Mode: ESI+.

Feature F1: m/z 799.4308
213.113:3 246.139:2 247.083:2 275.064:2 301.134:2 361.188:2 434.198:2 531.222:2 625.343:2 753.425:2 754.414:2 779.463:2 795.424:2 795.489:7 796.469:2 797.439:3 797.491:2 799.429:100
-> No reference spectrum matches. No formula scored well. Precursor loses CH2O2 to 753.425. RT = 212 s

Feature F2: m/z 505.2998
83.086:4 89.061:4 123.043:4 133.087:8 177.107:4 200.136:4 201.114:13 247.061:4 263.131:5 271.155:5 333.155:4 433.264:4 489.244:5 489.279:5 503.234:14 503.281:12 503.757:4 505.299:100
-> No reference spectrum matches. No formula scored well. Fragments with one fitting formula: 83.086 C6H11+. RT = 222 s

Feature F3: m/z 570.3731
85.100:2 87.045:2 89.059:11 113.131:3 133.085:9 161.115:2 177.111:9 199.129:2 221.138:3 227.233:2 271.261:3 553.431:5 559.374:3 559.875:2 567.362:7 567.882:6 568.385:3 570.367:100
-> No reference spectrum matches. No formula scored well. Fragments with one fitting formula: 89.059 C4H9O2+, 87.045 C4H7O2+, 85.100 C6H13+. RT = 403 s

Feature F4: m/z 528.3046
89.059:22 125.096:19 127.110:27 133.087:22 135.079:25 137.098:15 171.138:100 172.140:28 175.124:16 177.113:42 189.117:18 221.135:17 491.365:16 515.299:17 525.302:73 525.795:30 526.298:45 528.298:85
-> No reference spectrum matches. No formula scored well. Fragments with one fitting formula: 171.138 C10H19O2+, 89.059 C4H9O2+. RT = 287 s

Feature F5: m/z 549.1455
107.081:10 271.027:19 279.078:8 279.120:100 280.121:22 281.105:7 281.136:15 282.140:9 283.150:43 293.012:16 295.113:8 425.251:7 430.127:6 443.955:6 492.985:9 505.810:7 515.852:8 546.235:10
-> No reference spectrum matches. No formula scored well. Fragments with one fitting formula: 107.081 C3H11N2O2+. RT = 132 s

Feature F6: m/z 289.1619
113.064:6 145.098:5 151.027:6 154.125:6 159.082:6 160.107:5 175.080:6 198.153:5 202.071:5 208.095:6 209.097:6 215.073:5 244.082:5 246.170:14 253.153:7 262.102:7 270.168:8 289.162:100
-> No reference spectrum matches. No formula scored well. Fragments with one fitting formula: 160.107 C6H14N3O2+. RT = 142 s

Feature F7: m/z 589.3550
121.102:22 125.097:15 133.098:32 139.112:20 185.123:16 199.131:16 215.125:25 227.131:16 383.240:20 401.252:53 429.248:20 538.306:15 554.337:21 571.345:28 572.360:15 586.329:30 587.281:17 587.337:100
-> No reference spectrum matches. No formula scored well. Precursor loses H2O to 571.345. Fragments with one fitting formula: 139.112 C9H15O+. RT = 310 s

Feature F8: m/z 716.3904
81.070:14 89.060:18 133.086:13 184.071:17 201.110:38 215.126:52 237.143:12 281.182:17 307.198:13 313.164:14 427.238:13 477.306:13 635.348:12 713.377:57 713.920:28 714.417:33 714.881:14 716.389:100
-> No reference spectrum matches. No formula scored well. Fragments with one fitting formula: 133.086 C6H13O3+, 89.060 C4H9O2+, 81.070 C6H9+. RT = 271 s

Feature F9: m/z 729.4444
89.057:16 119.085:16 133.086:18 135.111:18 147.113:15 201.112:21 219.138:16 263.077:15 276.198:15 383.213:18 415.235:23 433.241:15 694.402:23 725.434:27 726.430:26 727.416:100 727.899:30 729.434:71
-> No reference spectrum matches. No formula scored well. Fragments with one fitting formula: 147.113 C6H15N2O2+, 119.085 C9H11+. RT = 333 s
